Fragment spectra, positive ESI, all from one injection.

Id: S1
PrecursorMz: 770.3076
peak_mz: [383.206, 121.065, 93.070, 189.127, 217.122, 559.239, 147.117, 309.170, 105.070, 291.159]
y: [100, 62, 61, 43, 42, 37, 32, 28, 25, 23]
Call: By mass alone: 147.117 C11H15+, 121.065 C8H9O+, 105.070 C8H9+, 93.070 C7H9+. Formula: undetermined. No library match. Energy setting: 27.5.

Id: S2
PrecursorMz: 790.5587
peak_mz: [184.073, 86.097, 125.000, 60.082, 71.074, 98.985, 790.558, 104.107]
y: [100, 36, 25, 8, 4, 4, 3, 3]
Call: A weak lead: PC 34:2;O2, C42H80NO10P, [M+H]+. Energy setting: 27.5.
Fragment ions: 790.558 = C42H81NO10P+ precursor; 184.073 = C5H15NO4P+; 125.000 = C2H6O4P+; 86.097 = C5H12N+; 60.082 = C3H10N+

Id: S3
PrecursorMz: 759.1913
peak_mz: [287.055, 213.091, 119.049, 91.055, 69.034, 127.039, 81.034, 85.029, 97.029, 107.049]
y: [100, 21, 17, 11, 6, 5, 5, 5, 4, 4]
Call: By mass alone: 127.039 C6H7O3+, 91.055 C7H7+. Formula candidates: C39H35O16+, score 0.48; C31H39N2O18S+, score 0.09. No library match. Energy setting: 27.5.

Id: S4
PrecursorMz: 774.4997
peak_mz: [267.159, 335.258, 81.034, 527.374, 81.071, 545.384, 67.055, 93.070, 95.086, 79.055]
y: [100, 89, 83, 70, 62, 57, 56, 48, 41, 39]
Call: By mass alone: 95.086 C7H11+, 93.070 C7H9+, 81.071 C6H9+, 81.034 C5H5O+, 79.055 C6H7+. Formula: undetermined. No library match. Energy setting: 27.5.

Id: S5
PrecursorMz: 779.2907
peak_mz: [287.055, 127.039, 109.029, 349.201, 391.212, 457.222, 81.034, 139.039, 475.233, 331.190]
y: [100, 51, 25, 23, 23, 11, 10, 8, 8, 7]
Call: By mass alone: 139.039 C7H7O3+, 127.039 C6H7O3+, 109.029 C6H5O2+, 81.034 C5H5O+. Formula: undetermined. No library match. Energy setting: 27.5.

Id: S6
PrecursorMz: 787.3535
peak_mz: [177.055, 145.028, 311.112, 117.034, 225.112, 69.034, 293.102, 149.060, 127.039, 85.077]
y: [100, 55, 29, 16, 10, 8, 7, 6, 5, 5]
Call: Best ion formula, uncertain: C41H55O15+. Energy setting: 27.5.
Fragment ions: 311.112 = C15H19O7+; 293.102 = C15H17O6+; 225.112 = C12H17O4+; 177.055 = C10H9O3+; 149.060 = C9H9O2+; 145.028 = C9H5O2+; 127.039 = C6H7O3+; 117.034 = C8H5O+; 69.034 = C4H5O+

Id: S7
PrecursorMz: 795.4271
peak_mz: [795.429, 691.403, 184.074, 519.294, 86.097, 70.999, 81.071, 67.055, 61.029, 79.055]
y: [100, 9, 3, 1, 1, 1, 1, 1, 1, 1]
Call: By mass alone: 86.097 C5H12N+, 81.071 C6H9+, 79.055 C6H7+. Formula: undetermined. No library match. Energy setting: 27.5.

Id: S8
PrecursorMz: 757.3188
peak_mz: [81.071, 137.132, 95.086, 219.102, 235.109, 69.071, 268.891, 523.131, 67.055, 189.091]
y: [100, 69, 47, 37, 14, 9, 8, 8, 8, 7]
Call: By mass alone: 137.132 C10H17+, 95.086 C7H11+, 81.071 C6H9+, 69.071 C5H9+. Formula: undetermined. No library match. Energy setting: 27.5.

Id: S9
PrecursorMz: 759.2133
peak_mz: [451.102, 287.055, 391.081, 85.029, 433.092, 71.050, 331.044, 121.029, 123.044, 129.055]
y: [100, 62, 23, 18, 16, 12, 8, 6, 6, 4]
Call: C36H39O18+; most likely C36H38O18 as [M+H]+. No structure assigned. Energy setting: 27.5.
Fragment ions: 451.102 = C24H19O9+; 433.092 = C24H17O8+; 391.081 = C22H15O7+; 331.044 = C16H11O8+; 287.055 = C15H11O6+; 123.044 = C7H7O2+; 121.029 = C7H5O2+; 85.029 = C4H5O2+; 71.050 = C4H7O+

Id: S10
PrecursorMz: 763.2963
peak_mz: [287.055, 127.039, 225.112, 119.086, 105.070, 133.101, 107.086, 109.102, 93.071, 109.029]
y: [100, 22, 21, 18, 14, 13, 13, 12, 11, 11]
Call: By mass alone: 133.101 C10H13+, 127.039 C6H7O3+, 119.086 C9H11+, 109.102 C8H13+, 109.029 C6H5O2+, 107.086 C8H11+, 105.070 C8H9+, 93.071 C7H9+. Formula: undetermined. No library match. Energy setting: 27.5.

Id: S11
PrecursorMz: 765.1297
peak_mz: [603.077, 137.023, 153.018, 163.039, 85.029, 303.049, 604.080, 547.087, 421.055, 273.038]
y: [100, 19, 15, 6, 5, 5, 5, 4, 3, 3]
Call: C36H29O19+; most likely C36H28O19 as [M+H]+. No structure assigned. Energy setting: 27.5.
Fragment ions: 603.077 = C30H19O14+; 163.039 = C9H7O3+; 153.018 = C7H5O4+; 137.023 = C7H5O3+; 85.029 = C4H5O2+

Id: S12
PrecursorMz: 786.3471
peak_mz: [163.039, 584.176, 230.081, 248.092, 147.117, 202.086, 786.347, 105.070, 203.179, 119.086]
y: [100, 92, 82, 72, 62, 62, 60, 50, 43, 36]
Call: By mass alone: 147.117 C11H15+, 119.086 C9H11+, 105.070 C8H9+. Formula: undetermined. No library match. Energy setting: 27.5.

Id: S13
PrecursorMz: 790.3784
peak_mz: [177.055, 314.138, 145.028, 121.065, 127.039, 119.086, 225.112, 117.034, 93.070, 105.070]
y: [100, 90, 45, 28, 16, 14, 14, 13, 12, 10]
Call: By mass alone: 127.039 C6H7O3+, 121.065 C8H9O+, 119.086 C9H11+, 105.070 C8H9+, 93.070 C7H9+. Formula: undetermined. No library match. Energy setting: 27.5.

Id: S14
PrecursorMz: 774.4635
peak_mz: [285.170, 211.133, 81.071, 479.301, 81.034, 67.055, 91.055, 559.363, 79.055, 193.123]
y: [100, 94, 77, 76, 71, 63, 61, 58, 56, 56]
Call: C39H68NO14+; most likely C39H64O14 as [M+NH4]+. No structure assigned. Energy setting: 27.5.
Fragment ions: 479.301 = C27H43O7+; 285.170 = C15H25O5+; 211.133 = C12H19O3+; 193.123 = C12H17O2+; 91.055 = C7H7+; 81.071 = C6H9+; 81.034 = C5H5O+; 79.055 = C6H7+; 67.055 = C5H7+

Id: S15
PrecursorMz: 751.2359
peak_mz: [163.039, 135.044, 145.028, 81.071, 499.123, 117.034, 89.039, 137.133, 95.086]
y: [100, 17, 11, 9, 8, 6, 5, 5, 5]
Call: By mass alone: 81.071 C6H9+. Formula candidates: C35H44O16P+, score 0.40; C40H40NaO13+, score 0.34. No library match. Energy setting: 27.5.

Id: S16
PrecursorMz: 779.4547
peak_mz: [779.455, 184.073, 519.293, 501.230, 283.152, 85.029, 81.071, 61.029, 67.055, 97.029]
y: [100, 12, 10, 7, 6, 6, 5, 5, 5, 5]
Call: By mass alone: 97.029 C5H5O2+, 85.029 C4H5O2+, 81.071 C6H9+. Formula: undetermined. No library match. Energy setting: 27.5.

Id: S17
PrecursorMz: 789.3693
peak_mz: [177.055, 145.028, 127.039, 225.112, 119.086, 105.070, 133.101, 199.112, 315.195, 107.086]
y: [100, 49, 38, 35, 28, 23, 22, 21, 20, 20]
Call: Best ion formula, uncertain: C41H57O15+. Energy setting: 27.5.
Fragment ions: 315.195 = C20H27O3+; 225.112 = C12H17O4+; 199.112 = C14H15O+; 177.055 = C10H9O3+; 145.028 = C9H5O2+; 133.101 = C10H13+; 127.039 = C6H7O3+; 119.086 = C9H11+; 107.086 = C8H11+; 105.070 = C8H9+

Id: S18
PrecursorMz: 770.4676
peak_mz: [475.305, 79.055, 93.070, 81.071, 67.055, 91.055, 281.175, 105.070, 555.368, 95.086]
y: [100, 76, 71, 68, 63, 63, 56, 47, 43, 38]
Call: By mass alone: 105.070 C8H9+, 95.086 C7H11+, 93.070 C7H9+, 91.055 C7H7+, 81.071 C6H9+, 79.055 C6H7+. Possible markers: 91.055 (benzyl or tropylium). Formula: undetermined. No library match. Energy setting: 27.5.

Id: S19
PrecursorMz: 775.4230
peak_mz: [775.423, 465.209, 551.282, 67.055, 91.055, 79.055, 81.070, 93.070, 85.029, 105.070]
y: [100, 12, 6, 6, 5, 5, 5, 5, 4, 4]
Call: By mass alone: 105.070 C8H9+, 93.070 C7H9+, 91.055 C7H7+, 85.029 C4H5O2+, 81.070 C6H9+, 79.055 C6H7+. Possible markers: 91.055 (benzyl or tropylium). Formula: undetermined. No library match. Energy setting: 27.5.

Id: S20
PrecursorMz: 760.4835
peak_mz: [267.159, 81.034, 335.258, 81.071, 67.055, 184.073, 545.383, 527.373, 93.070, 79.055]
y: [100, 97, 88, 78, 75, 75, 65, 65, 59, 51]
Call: By mass alone: 93.070 C7H9+, 81.071 C6H9+, 81.034 C5H5O+, 79.055 C6H7+. Formula: undetermined. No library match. Energy setting: 27.5.

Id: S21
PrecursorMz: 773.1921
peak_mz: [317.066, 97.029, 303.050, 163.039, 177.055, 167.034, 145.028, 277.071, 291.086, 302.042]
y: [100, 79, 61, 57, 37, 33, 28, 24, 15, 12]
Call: Best ion formula, uncertain: C36H37O19+. Likely class: Flavonoids. Energy setting: 27.5.
Fragment ions: 317.066 = C16H13O7+; 303.050 = C15H11O7+; 302.042 = C15H10O7+•; 291.086 = C15H15O6+; 277.071 = C14H13O6+; 177.055 = C10H9O3+; 167.034 = C8H7O4+; 163.039 = C9H7O3+; 145.028 = C9H5O2+; 97.029 = C5H5O2+

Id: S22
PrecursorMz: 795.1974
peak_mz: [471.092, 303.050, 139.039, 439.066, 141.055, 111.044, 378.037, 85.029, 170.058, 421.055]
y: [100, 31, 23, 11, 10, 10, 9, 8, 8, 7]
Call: Losses from the precursor: C12H20O10 to 471.092. By mass alone: 141.055 C7H9O3+, 139.039 C7H7O3+, 111.044 C6H7O2+, 85.029 C4H5O2+. Formula: undetermined. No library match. Energy setting: 27.5.

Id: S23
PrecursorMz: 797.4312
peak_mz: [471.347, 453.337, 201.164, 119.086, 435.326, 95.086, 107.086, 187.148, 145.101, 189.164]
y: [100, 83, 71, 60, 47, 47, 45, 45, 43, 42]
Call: Tentatively CC1(C)CCC2(C(=O)O)CCC3(C)C(=CCC4C5(C)CC(O)C(OC6OC(C(=O)O)C(OC7OCC(O)C(O)C7O)C(O)C6O)C(C)(CO)C5CCC43C)C2C1 or a related isomer (C41H64O15, [M+H]+). Energy setting: 27.5.
Fragment ions: 471.347 = C30H47O4+; 453.337 = C30H45O3+; 435.326 = C30H43O2+; 201.164 = C15H21+; 189.164 = C14H21+; 187.148 = C14H19+; 145.101 = C11H13+; 119.086 = C9H11+; 107.086 = C8H11+; 95.086 = C7H11+

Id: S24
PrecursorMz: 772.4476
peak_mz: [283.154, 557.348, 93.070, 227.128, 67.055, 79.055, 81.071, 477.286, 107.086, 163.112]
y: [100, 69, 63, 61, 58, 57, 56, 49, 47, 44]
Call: C39H66NO14+; most likely C39H62O14 as [M+NH4]+. No structure assigned. Energy setting: 27.5.
Fragment ions: 477.286 = C27H41O7+; 283.154 = C15H23O5+; 227.128 = C12H19O4+; 163.112 = C11H15O+; 107.086 = C8H11+; 93.070 = C7H9+; 81.071 = C6H9+; 79.055 = C6H7+; 67.055 = C5H7+

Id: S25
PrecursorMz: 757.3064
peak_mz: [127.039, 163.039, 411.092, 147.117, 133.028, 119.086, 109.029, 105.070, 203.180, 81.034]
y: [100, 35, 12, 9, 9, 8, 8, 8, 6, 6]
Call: Formula candidates: C39H49O15+, score 0.65. Top candidate: [M+H]+ of C39H48O15. Under C39H49O15+: main product ions: 411.092 C18H19O11+, 203.180 C15H23+, 163.039 C9H7O3+, 147.117 C11H15+, 133.028 C8H5O2+, 127.039 C6H7O3+, 119.086 C9H11+, 109.029 C6H5O2+, 105.070 C8H9+, 81.034 C5H5O+. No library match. Energy setting: 27.5.

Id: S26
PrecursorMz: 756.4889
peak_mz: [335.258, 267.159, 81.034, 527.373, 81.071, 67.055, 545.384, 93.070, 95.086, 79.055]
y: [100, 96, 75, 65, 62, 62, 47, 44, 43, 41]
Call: Formula candidates: C40H70NO12+, score 0.65. Under C40H70NO12+: peaks explained: 545.384 C33H53O6+, 335.258 C21H35O3+, 267.159 C15H23O4+, 95.086 C7H11+, 93.070 C7H9+, 81.071 C6H9+, 81.034 C5H5O+, 79.055 C6H7+, 67.055 C5H7+. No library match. Energy setting: 27.5.

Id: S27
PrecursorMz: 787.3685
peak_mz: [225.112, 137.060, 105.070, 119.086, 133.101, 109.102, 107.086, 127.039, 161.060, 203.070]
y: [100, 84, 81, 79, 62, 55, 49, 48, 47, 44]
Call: By mass alone: 133.101 C10H13+, 127.039 C6H7O3+, 119.086 C9H11+, 109.102 C8H13+, 107.086 C8H11+, 105.070 C8H9+. Formula: undetermined. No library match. Energy setting: 27.5.

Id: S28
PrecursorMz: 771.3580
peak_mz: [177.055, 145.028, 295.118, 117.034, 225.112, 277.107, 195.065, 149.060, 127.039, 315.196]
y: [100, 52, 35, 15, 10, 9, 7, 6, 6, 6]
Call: Best ion formula, uncertain: C41H55O14+. Energy setting: 27.5.
Fragment ions: 315.196 = C20H27O3+; 295.118 = C15H19O6+; 277.107 = C15H17O5+; 225.112 = C12H17O4+; 195.065 = C10H11O4+; 177.055 = C10H9O3+; 149.060 = C9H9O2+; 145.028 = C9H5O2+; 127.039 = C6H7O3+; 117.034 = C8H5O+

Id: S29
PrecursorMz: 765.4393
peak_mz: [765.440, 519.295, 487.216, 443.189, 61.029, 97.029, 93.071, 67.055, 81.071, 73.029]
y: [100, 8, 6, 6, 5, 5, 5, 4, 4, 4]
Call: C39H66NaO13+; most likely C39H66O13 as [M+Na]+. No structure assigned. Energy setting: 27.5.
Fragment ions: 765.440 = C39H66NaO13+ precursor; 487.216 = C21H36NaO11+; 443.189 = C19H32NaO10+; 97.029 = C5H5O2+; 93.071 = C7H9+; 81.071 = C6H9+; 73.029 = C3H5O2+; 67.055 = C5H7+; 61.029 = C2H5O2+

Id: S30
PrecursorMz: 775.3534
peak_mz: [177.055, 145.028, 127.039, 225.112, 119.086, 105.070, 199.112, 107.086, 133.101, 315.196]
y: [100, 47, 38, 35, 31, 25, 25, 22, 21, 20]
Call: By mass alone: 133.101 C10H13+, 127.039 C6H7O3+, 119.086 C9H11+, 107.086 C8H11+, 105.070 C8H9+. Formula: undetermined. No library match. Energy setting: 27.5.

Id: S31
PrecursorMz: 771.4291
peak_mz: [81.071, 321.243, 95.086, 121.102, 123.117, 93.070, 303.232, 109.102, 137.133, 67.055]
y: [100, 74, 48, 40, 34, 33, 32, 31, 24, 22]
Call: By mass alone: 137.133 C10H17+, 123.117 C9H15+, 121.102 C9H13+, 109.102 C8H13+, 95.086 C7H11+, 93.070 C7H9+, 81.071 C6H9+. Formula: undetermined. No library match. Energy setting: 27.5.

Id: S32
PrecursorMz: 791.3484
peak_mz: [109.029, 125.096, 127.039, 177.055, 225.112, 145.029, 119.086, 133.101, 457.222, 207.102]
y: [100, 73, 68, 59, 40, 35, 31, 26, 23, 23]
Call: By mass alone: 133.101 C10H13+, 127.039 C6H7O3+, 125.096 C8H13O+, 119.086 C9H11+, 109.029 C6H5O2+. Formula: undetermined. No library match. Energy setting: 27.5.

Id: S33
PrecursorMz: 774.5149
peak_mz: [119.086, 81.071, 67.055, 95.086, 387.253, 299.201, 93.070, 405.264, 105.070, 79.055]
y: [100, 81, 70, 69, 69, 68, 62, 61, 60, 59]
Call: By mass alone: 119.086 C9H11+, 105.070 C8H9+, 95.086 C7H11+, 93.070 C7H9+, 81.071 C6H9+, 79.055 C6H7+. Formula: undetermined. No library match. Energy setting: 27.5.

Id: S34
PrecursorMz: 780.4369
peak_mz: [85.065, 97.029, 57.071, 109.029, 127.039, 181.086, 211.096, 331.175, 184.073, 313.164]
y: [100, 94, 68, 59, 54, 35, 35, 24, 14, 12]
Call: Tentatively CC(C)CC(=O)OCC1OC(CO)(OC2OC(CO)C(OC(=O)CC(C)C)C(O)C2OC(=O)CC(C)C)C(OC(=O)CC(C)C)C1OC(=O)CC(C)C or a related isomer (C37H62O16, [M+NH4]+). Energy setting: 27.5.
Fragment ions: 331.175 = C16H27O7+; 313.164 = C16H25O6+; 211.096 = C11H15O4+; 184.073 = C9H12O4+•; 181.086 = C10H13O3+; 127.039 = C6H7O3+; 109.029 = C6H5O2+; 97.029 = C5H5O2+; 85.065 = C5H9O+; 57.071 = C4H9+

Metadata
Species named by the depositors: Solidago canadensis
MS platform: Q Exactive
Data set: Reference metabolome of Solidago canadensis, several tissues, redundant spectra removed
